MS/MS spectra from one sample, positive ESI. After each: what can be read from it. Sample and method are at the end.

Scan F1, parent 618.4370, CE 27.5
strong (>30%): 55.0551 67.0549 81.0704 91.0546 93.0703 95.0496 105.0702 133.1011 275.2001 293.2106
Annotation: C36H60NO7+; most likely C36H56O7 as [M+NH4]+. No structure assigned.
Assigned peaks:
m/z 55.0551 C4H7+
m/z 67.0549 C5H7+
m/z 81.0704 C6H9+
m/z 91.0546 C7H7+
m/z 93.0703 C7H9+
m/z 95.0496 C6H7O+
m/z 105.0702 C8H9+
m/z 133.1011 C10H13+
m/z 275.2001 C18H27O2+
m/z 293.2106 C18H29O3+

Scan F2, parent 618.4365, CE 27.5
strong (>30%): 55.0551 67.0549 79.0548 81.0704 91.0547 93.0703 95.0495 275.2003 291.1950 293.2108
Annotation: C36H60NO7+; most likely C36H56O7 as [M+NH4]+. No structure assigned.
Assigned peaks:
m/z 55.0551 C4H7+
m/z 67.0549 C5H7+
m/z 79.0548 C6H7+
m/z 81.0704 C6H9+
m/z 91.0547 C7H7+
m/z 93.0703 C7H9+
m/z 95.0495 C6H7O+
m/z 275.2003 C18H27O2+
m/z 291.1950 C18H27O3+
m/z 293.2108 C18H29O3+

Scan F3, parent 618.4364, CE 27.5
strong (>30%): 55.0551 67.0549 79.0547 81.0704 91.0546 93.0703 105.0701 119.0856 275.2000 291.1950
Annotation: C36H60NO7+; most likely C36H56O7 as [M+NH4]+. No structure assigned.
Assigned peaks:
m/z 55.0551 C4H7+
m/z 67.0549 C5H7+
m/z 79.0547 C6H7+
m/z 81.0704 C6H9+
m/z 91.0546 C7H7+
m/z 93.0703 C7H9+
m/z 105.0701 C8H9+
m/z 119.0856 C9H11+
m/z 275.2000 C18H27O2+
m/z 291.1950 C18H27O3+

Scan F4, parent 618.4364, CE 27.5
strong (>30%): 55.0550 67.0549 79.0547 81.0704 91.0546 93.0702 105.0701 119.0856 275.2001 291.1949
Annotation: C36H60NO7+; most likely C36H56O7 as [M+NH4]+. No structure assigned.
Assigned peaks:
m/z 55.0550 C4H7+
m/z 67.0549 C5H7+
m/z 79.0547 C6H7+
m/z 81.0704 C6H9+
m/z 91.0546 C7H7+
m/z 93.0702 C7H9+
m/z 105.0701 C8H9+
m/z 119.0856 C9H11+
m/z 275.2001 C18H27O2+
m/z 291.1949 C18H27O3+

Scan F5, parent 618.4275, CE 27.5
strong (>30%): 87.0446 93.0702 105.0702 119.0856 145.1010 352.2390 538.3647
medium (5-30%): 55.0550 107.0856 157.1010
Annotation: Low-mass fragments fit 157.1010 C12H13+, 145.1010 C11H13+, 119.0856 C9H11+, 107.0856 C8H11+, 105.0702 C8H9+, 93.0702 C7H9+, 87.0446 C4H7O2+. Ranked ion formulas (unconfirmed): C36H61NO5P+ (score 0.16, explains 91%).

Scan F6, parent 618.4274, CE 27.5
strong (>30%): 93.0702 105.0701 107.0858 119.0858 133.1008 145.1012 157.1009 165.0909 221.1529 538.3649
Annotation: Low-mass fragments fit 157.1009 C12H13+, 145.1012 C11H13+, 133.1008 C10H13+, 119.0858 C9H11+, 107.0858 C8H11+, 105.0701 C8H9+, 93.0702 C7H9+.

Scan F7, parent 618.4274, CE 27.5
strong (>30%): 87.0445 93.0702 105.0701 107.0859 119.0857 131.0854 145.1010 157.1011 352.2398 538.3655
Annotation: Low-mass fragments fit 157.1011 C12H13+, 145.1010 C11H13+, 131.0854 C10H11+, 119.0857 C9H11+, 107.0859 C8H11+, 105.0701 C8H9+, 93.0702 C7H9+, 87.0445 C4H7O2+.

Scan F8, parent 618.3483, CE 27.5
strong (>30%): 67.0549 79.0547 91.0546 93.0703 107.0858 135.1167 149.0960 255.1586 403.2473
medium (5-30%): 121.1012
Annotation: C30H52NO12+; most likely C30H48O12 as [M+NH4]+. No structure assigned.
Assigned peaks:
m/z 67.0549 C5H7+
m/z 79.0547 C6H7+
m/z 91.0546 C7H7+
m/z 93.0703 C7H9+
m/z 107.0858 C8H11+
m/z 121.1012 C9H13+
m/z 135.1167 C10H15+
m/z 149.0960 C10H13O+
m/z 255.1586 C14H23O4+

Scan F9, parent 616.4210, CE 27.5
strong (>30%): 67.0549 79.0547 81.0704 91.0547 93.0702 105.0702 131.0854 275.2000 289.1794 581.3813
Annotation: C36H58NO7+; most likely C36H54O7 as [M+NH4]+. No structure assigned.
Assigned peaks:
m/z 67.0549 C5H7+
m/z 79.0547 C6H7+
m/z 81.0704 C6H9+
m/z 91.0547 C7H7+
m/z 93.0702 C7H9+
m/z 105.0702 C8H9+
m/z 131.0854 C10H11+
m/z 275.2000 C18H27O2+
m/z 289.1794 C18H25O3+

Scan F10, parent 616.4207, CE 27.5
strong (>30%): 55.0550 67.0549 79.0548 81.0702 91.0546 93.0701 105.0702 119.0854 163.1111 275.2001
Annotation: C36H58NO7+; most likely C36H54O7 as [M+NH4]+. No structure assigned.
Assigned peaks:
m/z 55.0550 C4H7+
m/z 67.0549 C5H7+
m/z 79.0548 C6H7+
m/z 81.0702 C6H9+
m/z 91.0546 C7H7+
m/z 93.0701 C7H9+
m/z 105.0702 C8H9+
m/z 119.0854 C9H11+
m/z 163.1111 C11H15O+
m/z 275.2001 C18H27O2+

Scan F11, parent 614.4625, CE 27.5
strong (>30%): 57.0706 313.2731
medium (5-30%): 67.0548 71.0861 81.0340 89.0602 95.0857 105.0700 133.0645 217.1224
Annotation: C34H64NO8+; most likely C34H60O8 as [M+NH4]+. No structure assigned.
Assigned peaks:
m/z 57.0706 C4H9+
m/z 67.0548 C5H7+
m/z 71.0861 C5H11+
m/z 81.0340 C5H5O+
m/z 95.0857 C7H11+
m/z 105.0700 C8H9+
m/z 133.0645 C9H9O+
m/z 217.1224 C14H17O2+
m/z 313.2731 C19H37O3+

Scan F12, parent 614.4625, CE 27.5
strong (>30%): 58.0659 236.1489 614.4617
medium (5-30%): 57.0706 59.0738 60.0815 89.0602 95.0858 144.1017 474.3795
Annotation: Best ion formula, uncertain: C34H64NO8+.
Assigned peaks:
m/z 57.0706 C4H9+
m/z 58.0659 C3H8N+
m/z 60.0815 C3H10N+
m/z 95.0858 C7H11+
m/z 144.1017 C7H14NO2+
m/z 236.1489 C10H22NO5+
m/z 474.3795 C26H52NO6+ (loss of C8H12O2)
m/z 614.4617 C34H64NO8+ precursor

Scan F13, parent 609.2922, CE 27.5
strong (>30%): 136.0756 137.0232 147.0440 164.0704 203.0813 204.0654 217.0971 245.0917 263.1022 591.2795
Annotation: Low-mass fragments fit 136.0756 C8H10NO+. Commonly read as 136.0756 (tyrosine immonium), though other structures fit. Ranked ion formulas (unconfirmed): C32H41N4O8+ (score 0.30, explains 95%).

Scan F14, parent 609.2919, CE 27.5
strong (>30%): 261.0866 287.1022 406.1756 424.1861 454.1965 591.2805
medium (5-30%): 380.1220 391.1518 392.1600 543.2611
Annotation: Precursor loses H2O to 591.2805. Ranked ion formulas (unconfirmed): C32H41N4O8+ (score 0.36, explains 92%).

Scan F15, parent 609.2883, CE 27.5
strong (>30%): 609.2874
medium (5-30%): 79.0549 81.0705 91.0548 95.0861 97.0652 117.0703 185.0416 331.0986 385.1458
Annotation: Low-mass fragments fit 117.0703 C9H9+, 97.0652 C6H9O+, 95.0861 C7H11+, 91.0548 C7H7+, 81.0705 C6H9+. Commonly read as 91.0548 (benzyl or tropylium), though other structures fit.

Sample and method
Species named by the depositors: Alsophila spinulosa
MS platform: Q Exactive
Data set: Reference metabolome of Alsophila spinulosa, several tissues, redundant spectra removed
